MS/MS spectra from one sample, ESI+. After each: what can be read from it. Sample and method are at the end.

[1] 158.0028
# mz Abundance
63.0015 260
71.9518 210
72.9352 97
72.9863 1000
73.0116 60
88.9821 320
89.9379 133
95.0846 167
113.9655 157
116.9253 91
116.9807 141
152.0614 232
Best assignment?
Likely inorganic or metal-containing ion. Eluted at 312 s.

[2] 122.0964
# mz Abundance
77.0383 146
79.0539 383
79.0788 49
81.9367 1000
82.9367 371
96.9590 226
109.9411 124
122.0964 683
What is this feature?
Best ion formula, uncertain: C8H12N+. Some main peaks are unassigned, so the spectrum may be mixed. Eluted at 331 s.

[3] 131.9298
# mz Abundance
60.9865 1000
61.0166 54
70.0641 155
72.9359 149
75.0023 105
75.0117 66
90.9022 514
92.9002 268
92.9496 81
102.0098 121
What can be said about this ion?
Likely inorganic or metal-containing ion. Eluted at 309 s.

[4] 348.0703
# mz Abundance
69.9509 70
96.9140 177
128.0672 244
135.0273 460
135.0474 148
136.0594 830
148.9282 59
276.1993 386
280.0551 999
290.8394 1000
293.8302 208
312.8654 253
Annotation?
Best ion formula, uncertain: C10H15N5O7P+. This scan alone may not settle the call. Eluted at 299 s.

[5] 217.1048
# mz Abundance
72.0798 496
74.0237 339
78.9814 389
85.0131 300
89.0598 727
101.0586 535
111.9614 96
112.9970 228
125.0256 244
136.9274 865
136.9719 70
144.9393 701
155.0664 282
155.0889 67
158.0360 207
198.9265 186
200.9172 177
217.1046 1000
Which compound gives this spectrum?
Fragments with one fitting formula: 89.0598 C4H9O2+. Possible markers: 89.0598 (polyethylene glycol unit). Formula: undetermined. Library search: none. Eluted at 328 s.

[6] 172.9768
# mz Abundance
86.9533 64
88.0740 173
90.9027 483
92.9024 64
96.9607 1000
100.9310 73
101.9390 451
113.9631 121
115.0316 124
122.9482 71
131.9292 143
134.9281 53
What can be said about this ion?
Likely inorganic or metal-containing ion. Eluted at 331 s.

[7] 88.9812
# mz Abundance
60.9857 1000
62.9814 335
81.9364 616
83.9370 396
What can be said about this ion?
Likely inorganic or metal-containing ion. Eluted at 329 s.

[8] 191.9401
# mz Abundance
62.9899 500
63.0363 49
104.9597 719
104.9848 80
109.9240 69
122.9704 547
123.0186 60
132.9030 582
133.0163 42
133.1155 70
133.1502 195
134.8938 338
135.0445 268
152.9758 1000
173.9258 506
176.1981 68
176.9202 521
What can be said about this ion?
Likely inorganic or metal-containing ion. Eluted at 307 s.

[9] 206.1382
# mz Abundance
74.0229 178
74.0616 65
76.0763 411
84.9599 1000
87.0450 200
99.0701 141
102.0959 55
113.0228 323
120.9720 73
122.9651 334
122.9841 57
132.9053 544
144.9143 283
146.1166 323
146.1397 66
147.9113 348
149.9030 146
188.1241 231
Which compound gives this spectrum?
Best ion formula, uncertain: C9H20NO4+. Some main peaks are unassigned, so the spectrum may be mixed. Eluted at 315 s.

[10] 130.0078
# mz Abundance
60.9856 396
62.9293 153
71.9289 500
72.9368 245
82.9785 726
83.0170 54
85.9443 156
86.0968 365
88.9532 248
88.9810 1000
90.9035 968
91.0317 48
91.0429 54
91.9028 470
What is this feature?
Likely inorganic or metal-containing ion. Eluted at 313 s.

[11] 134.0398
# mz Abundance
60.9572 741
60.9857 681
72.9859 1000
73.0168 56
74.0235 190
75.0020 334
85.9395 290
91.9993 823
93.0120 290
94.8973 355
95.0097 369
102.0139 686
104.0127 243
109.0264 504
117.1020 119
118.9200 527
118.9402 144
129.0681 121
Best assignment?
Precursor loses CH4O to 102.0139. Formula: undetermined. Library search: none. Eluted at 305 s.

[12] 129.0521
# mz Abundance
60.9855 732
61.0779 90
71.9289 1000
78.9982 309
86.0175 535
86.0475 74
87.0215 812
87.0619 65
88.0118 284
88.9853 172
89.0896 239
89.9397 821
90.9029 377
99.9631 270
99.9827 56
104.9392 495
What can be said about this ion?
Likely inorganic or metal-containing ion. This scan alone may not settle the call. Eluted at 318 s.

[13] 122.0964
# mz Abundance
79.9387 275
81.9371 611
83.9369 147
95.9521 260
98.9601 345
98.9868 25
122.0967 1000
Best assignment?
Best ion formula, uncertain: C8H12N+. Some main peaks are unassigned, so the spectrum may be mixed. Eluted at 301 s.

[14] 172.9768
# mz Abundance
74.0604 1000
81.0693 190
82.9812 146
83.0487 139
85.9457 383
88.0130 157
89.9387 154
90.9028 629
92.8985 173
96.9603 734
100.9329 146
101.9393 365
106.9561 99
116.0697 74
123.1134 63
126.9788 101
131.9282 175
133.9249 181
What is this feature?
Likely inorganic or metal-containing ion. Eluted at 301 s.

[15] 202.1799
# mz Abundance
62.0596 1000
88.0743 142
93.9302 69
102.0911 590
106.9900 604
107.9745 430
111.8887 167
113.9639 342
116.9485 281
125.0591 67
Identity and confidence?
Tentatively 4-Hydroxy-1-(2-hydroxyethyl)-2,2,6,6-tetramethylpiperidine, CC1(C)CC(O)CC(C)(C)N1CCO (C11H23NO2, [M+H]+). Some main peaks are unassigned, so the spectrum may be mixed. Eluted at 310 s.

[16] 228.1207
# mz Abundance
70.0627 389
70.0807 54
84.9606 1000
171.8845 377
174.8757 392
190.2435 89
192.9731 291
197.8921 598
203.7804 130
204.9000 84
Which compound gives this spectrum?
Best ion formula, uncertain: C9H19NNaO4+. This ion alone may not settle the call. Some main peaks are unassigned, so the spectrum may be mixed. Eluted at 328 s.

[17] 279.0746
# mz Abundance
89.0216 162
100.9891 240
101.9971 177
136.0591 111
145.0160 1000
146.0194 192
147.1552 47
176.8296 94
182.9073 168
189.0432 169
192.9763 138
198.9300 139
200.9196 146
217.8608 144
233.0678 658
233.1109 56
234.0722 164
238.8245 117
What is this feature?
Likely metal adduct ion. This scan alone may not settle the call. Eluted at 315 s.

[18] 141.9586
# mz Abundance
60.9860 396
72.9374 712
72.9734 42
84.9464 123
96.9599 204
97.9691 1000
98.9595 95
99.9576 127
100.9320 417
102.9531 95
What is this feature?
Likely inorganic or metal-containing ion. Eluted at 301 s.

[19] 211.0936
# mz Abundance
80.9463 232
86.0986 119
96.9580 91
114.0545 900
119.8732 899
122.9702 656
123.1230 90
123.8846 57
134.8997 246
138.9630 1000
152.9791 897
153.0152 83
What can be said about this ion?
Best ion formula, uncertain: C9H16NaO4+. This ion alone may not settle the call. Some main peaks are unassigned, so the spectrum may be mixed. Eluted at 307 s.

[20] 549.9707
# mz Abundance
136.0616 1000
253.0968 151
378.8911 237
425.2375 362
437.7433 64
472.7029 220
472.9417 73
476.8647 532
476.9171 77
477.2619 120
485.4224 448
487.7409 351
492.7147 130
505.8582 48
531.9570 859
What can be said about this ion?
Likely inorganic or metal-containing ion. Eluted at 315 s.

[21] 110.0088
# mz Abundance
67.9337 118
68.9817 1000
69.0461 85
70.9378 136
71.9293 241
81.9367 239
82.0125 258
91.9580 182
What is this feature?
Likely inorganic or metal-containing ion. This scan alone may not settle the call. Eluted at 312 s.

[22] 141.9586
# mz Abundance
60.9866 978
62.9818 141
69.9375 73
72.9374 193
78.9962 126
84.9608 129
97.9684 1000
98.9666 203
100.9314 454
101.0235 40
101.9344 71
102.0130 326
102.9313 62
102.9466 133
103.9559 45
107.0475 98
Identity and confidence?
Likely inorganic or metal-containing ion. Eluted at 331 s.

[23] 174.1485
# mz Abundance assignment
70.0664 261
72.9871 122
74.0599 1000 C3H8NO+
74.0948 71
75.0634 141
83.0857 258 C6H11+ (C3H9NO2 lost)
85.0643 162 C5H9O+ (C4H11NO lost)
86.0673 190
87.9536 59
92.9023 133
94.9446 74
138.9653 156
148.0604 245
156.1334 66
174.1473 96 C9H20NO2+ (precursor)
Identity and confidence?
Tentatively CC1(C)CC(O)CC(C)(C)N1O (C9H19NO2, [M+H]+). Eluted at 304 s.
Possible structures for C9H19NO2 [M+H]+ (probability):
- CC1(C)CC(O)CC(C)(C)N1O (0.57)
- 3,3,7,7-tetramethyloxazepan-5-ol, CC1(C)CC(O)CC(C)(C)ON1 (0.07)
- 2-(hydroxymethyl)-2,6,6-trimethylpiperidin-4-ol, CC1(C)CC(O)CC(C)(CO)N1 (in silico) (0.05)
- other (0.31)

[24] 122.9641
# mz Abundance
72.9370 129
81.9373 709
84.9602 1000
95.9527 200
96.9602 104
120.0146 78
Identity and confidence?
Likely inorganic or metal-containing ion. Eluted at 317 s.

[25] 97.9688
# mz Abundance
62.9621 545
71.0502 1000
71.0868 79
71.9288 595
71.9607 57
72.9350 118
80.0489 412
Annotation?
Likely inorganic or metal-containing ion. This scan alone may not settle the call. Eluted at 304 s.

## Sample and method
Species: Homo sapiens
MS platform: 6540 Q-TOF LC/MS
This injection: time: 16 h; treatment: anti-CD3/CD28 antibodies; material: MAIT cells (CD161+ TCR Va7.2+), intracellular extract
Data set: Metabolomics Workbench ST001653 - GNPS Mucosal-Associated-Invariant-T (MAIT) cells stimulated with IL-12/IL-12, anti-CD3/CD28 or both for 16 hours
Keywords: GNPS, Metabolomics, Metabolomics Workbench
